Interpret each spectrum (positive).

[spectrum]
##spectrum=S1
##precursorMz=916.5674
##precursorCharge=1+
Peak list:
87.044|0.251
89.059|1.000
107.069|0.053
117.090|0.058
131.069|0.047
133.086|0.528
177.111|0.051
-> Likely OCCOCCOCCOCCOCCOCCOCCOCCOCCOCCOCCOCCOCCOCCOCCOCCOCCOCCOCCOCCO (C40H82O21, [M+NH4]+). Confidence 0.76. Eluted at 8.9 min.
Peak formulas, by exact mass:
87.044 = C4H7O2+
89.059 = C4H9O2+
107.069 = C4H11O3+
117.090 = C6H13O2+
131.069 = C6H11O3+
133.086 = C6H13O3+
177.111 = C8H17O4+
Candidates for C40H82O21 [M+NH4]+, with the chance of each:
OCCOCCOCCOCCOCCOCCOCCOCCOCCOCCOCCOCCOCCOCCOCCOCCOCCOCCOCCOCCO, p=0.76
other, p=0.24

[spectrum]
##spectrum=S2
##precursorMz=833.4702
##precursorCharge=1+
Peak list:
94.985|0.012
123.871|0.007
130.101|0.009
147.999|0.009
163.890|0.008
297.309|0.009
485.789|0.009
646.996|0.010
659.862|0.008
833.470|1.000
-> Best ion formula, uncertain: C36H74NaO19+. This ion alone may not settle the call. Eluted at 8.5 min.

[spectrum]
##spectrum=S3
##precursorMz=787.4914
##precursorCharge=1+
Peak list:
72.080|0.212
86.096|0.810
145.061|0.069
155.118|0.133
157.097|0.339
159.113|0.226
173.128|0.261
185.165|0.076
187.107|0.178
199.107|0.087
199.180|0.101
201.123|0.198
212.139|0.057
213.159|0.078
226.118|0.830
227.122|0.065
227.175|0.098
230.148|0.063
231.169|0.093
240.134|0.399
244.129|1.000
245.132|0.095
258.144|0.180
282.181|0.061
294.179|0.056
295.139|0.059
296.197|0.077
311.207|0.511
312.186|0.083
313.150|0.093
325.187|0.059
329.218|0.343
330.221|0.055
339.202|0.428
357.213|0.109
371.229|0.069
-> Best ion formula, uncertain: C36H67N8O11+. Confidence 0.77. Eluted at 9.8 min.
Peak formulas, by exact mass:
72.080 = C4H10N+
86.096 = C5H12N+
145.061 = C5H9N2O3+
155.118 = C8H15N2O+
157.097 = C7H13N2O2+
159.113 = C7H15N2O2+
173.128 = C8H17N2O2+
185.165 = C10H21N2O+
187.107 = C8H15N2O3+
199.107 = C9H15N2O3+
199.180 = C11H23N2O+
201.123 = C9H17N2O3+
212.139 = C10H18N3O2+
213.159 = C11H21N2O2+
226.118 = C10H16N3O3+
227.175 = C12H23N2O2+
231.169 = C11H23N2O3+
240.134 = C11H18N3O3+
244.129 = C10H18N3O4+
258.144 = C11H20N3O4+
282.181 = C14H24N3O3+
295.139 = C13H19N4O4+
311.207 = C15H27N4O3+
313.150 = C13H21N4O5+
329.218 = C15H29N4O4+
357.213 = C16H29N4O5+

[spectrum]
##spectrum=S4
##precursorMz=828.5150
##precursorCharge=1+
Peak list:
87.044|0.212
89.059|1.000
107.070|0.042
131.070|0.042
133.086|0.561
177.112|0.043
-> Likely OCCOCCOCCOCCOCCOCCOCCOCCOCCOCCOCCOCCOCCOCCOCCOCCOCCOCCO (C36H74O19, [M+NH4]+). Confidence 0.70. Eluted at 8.5 min.
Peak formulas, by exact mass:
87.044 = C4H7O2+
89.059 = C4H9O2+
107.070 = C4H11O3+
131.070 = C6H11O3+
133.086 = C6H13O3+
177.112 = C8H17O4+
Candidates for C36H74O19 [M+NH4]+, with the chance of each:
OCCOCCOCCOCCOCCOCCOCCOCCOCCOCCOCCOCCOCCOCCOCCOCCOCCOCCO, p=0.70
other, p=0.30

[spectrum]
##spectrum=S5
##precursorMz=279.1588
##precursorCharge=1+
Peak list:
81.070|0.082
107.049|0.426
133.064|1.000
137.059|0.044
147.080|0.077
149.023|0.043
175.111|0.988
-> C16H23O4+; most likely C16H22O4 as [M+H]+. No structure assigned. Confidence 0.86. Eluted at 9.5 min.
Peak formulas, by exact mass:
81.070 = C6H9+ loss of C10H14O4
107.049 = C7H7O+ loss of C9H16O3
133.064 = C9H9O+ loss of C7H14O3
137.059 = C8H9O2+ loss of C8H14O2
147.080 = C10H11O+ loss of C6H12O3
149.023 = C8H5O3+ loss of C8H18O
175.111 = C12H15O+ loss of C4H8O3

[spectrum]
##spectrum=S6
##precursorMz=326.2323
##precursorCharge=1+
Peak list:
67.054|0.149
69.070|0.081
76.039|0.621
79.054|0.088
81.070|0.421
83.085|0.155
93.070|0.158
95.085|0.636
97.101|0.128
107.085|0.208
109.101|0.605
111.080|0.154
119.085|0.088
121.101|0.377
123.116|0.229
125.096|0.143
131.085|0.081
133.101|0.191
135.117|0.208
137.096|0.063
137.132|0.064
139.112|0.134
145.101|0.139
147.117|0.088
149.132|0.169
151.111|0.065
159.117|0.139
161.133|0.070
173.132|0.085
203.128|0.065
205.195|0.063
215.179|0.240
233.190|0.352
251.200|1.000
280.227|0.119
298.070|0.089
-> Tentatively the lipid FA 16:2;O amide of glycine (C18H31NO4, [M+H]+). Confidence 0.70. Eluted at 8.6 min.
Peak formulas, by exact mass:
67.054 = C5H7+
69.070 = C5H9+
76.039 = C2H6NO2+
79.054 = C6H7+
81.070 = C6H9+
83.085 = C6H11+
93.070 = C7H9+
95.085 = C7H11+
97.101 = C7H13+
107.085 = C8H11+
109.101 = C8H13+
111.080 = C7H11O+
119.085 = C9H11+
121.101 = C9H13+
123.116 = C9H15+
125.096 = C8H13O+
131.085 = C10H11+ loss of C8H21NO4
133.101 = C10H13+ loss of C8H19NO4
135.117 = C10H15+ loss of C8H17NO4
137.096 = C9H13O+ loss of C9H19NO3
137.132 = C10H17+ loss of C8H15NO4
139.112 = C9H15O+ loss of C9H17NO3
145.101 = C11H13+ loss of C7H19NO4
147.117 = C11H15+ loss of C7H17NO4
149.132 = C11H17+ loss of C7H15NO4
151.111 = C10H15O+ loss of C8H17NO3
159.117 = C12H15+ loss of C6H17NO4
161.133 = C12H17+ loss of C6H15NO4
173.132 = C13H17+ loss of C5H15NO4
203.128 = C10H19O4+ loss of C8H13N
205.195 = C15H25+ loss of C3H7NO4
215.179 = C16H23+ loss of C2H9NO4
233.190 = C16H25O+ loss of C2H7NO3
251.200 = C16H27O2+ loss of C2H5NO2
280.227 = C17H30NO2+ loss of CH2O2

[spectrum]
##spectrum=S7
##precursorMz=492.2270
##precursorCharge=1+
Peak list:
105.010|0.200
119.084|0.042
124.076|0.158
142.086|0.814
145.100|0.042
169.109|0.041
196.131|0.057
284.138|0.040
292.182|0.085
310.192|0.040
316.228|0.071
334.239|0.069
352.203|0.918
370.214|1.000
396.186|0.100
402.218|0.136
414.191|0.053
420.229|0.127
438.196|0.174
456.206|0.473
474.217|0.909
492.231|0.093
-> Losses from the precursor: H2O to 474.217, 2 H2O to 456.206, 3 H2O to 438.196. By mass alone: 142.086 C7H12NO2+, 124.076 C7H10NO+. Eluted at 9.3 min.

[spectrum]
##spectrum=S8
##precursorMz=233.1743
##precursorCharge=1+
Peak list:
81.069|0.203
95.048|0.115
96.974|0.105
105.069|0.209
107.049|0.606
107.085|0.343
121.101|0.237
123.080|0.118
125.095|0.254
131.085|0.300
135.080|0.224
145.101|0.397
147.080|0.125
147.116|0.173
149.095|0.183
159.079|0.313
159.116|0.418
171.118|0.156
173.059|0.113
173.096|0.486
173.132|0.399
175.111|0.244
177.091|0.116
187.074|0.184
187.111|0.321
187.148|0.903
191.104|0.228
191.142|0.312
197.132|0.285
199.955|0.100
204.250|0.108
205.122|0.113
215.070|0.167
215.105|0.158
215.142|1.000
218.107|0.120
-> Unassigned. Eluted at 9.5 min.

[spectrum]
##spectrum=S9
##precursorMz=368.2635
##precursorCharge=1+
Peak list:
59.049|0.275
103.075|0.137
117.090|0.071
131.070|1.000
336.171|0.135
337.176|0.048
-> C17H38NO7+; most likely C17H34O7 as [M+NH4]+. No structure assigned. Class: Organooxygen compounds. This scan alone may not settle the call. Confidence 0.92. Eluted at 8.7 min.
Peak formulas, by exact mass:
59.049 = C3H7O+
103.075 = C5H11O2+
117.090 = C6H13O2+
131.070 = C6H11O3+

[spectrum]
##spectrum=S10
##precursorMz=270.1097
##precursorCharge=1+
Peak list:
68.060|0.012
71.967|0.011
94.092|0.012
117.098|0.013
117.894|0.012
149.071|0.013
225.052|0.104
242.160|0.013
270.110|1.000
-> Best ion formula, uncertain: C14H17NNaO3+. Confidence 0.51. Eluted at 8.8 min.
Peak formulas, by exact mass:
225.052 = C12H10NaO3+ loss of C2H7N
270.110 = precursor
Candidates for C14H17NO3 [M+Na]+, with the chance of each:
Cc1c(C)c2ccc(O)c(CN(C)C)c2oc1=O, p=0.20
CCc1cc(=O)oc2c(CN(C)C)c(O)ccc12, p=0.05
other, p=0.75

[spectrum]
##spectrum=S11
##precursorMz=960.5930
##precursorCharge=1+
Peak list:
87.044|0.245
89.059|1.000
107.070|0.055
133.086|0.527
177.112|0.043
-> Likely OCCOCCOCCOCCOCCOCCOCCOCCOCCOCCOCCOCCOCCOCCOCCOCCOCCOCCOCCOCCOCCO (C42H86O22, [M+NH4]+). Class: Organooxygen compounds. Confidence 0.77. Eluted at 9.1 min.
Peak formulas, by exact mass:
87.044 = C4H7O2+
89.059 = C4H9O2+
107.070 = C4H11O3+
133.086 = C6H13O3+
177.112 = C8H17O4+
Candidates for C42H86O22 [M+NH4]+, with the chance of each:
OCCOCCOCCOCCOCCOCCOCCOCCOCCOCCOCCOCCOCCOCCOCCOCCOCCOCCOCCOCCOCCO, p=0.77
other, p=0.23

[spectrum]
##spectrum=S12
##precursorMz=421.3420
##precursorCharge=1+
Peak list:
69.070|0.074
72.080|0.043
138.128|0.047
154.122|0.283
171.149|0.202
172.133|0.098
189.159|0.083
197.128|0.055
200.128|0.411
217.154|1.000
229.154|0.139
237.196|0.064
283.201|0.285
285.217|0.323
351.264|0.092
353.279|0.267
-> Best ion formula, uncertain: C25H45N2O3+. Confidence 0.81. Eluted at 9.9 min.
Peak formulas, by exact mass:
69.070 = C5H9+
72.080 = C4H10N+
138.128 = C9H16N+
154.122 = C9H16NO+
171.149 = C9H19N2O+
172.133 = C9H18NO2+
189.159 = C9H21N2O2+
197.128 = C10H17N2O2+
200.128 = C10H18NO3+
217.154 = C10H21N2O3+
229.154 = C11H21N2O3+ loss of C14H24
237.196 = C14H25N2O+ loss of C11H20O2
283.201 = C15H27N2O3+ loss of C10H18
285.217 = C15H29N2O3+ loss of C10H16
351.264 = C20H35N2O3+ loss of C5H10
353.279 = C20H37N2O3+ loss of C5H8

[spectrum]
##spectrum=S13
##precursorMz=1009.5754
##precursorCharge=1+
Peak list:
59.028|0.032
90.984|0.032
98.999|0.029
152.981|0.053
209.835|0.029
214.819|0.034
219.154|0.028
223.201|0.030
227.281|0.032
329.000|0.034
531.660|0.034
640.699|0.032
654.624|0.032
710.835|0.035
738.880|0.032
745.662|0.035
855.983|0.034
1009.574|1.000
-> Best ion formula, uncertain: C44H90NaO23+. This ion alone may not settle the call. Eluted at 9.3 min.

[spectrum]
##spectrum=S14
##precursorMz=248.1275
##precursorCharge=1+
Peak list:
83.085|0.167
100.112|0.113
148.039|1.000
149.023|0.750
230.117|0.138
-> Likely 2-(cyclohexylcarbamoyl)benzoic acid, O=C(O)c1ccccc1C(=O)NC1CCCCC1 (C14H17NO3, [M+H]+). Confidence 0.76. Eluted at 9.2 min.
Peak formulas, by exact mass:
83.085 = C6H11+ loss of C8H7NO3
100.112 = C6H14N+ loss of C8H4O3
148.039 = C8H6NO2+ loss of C6H12O
149.023 = C8H5O3+ loss of C6H13N
230.117 = C14H16NO2+ loss of H2O
Candidates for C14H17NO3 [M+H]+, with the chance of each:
2-(cyclohexylcarbamoyl)benzoic acid, O=C(O)c1ccccc1C(=O)NC1CCCCC1, p=0.76
other, p=0.24

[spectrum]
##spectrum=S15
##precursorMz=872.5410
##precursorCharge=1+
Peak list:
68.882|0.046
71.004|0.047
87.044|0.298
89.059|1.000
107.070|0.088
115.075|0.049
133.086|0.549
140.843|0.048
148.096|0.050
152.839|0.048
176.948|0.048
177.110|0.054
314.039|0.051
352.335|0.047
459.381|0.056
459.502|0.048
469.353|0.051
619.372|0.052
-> Likely OCCOCCOCCOCCOCCOCCOCCOCCOCCOCCOCCOCCOCCOCCOCCOCCOCCOCCOCCO (C38H78O20, [M+NH4]+). Confidence 0.71. Eluted at 8.7 min.
Peak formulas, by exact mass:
87.044 = C4H7O2+
89.059 = C4H9O2+
107.070 = C4H11O3+
115.075 = C6H11O2+
133.086 = C6H13O3+
459.381 = C30H51O3+
469.353 = C27H49O6+
Candidates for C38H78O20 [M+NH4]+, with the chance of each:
OCCOCCOCCOCCOCCOCCOCCOCCOCCOCCOCCOCCOCCOCCOCCOCCOCCOCCOCCO, p=0.71
other, p=0.29

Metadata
Source given for the study: environmental samples
Instrument: Q Exactive
Preparation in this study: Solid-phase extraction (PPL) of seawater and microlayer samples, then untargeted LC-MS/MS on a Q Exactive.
Setting: seaspray mesocosm
Extract: solid-phase extraction (PPL)
Material: sea surface microlayer
Study: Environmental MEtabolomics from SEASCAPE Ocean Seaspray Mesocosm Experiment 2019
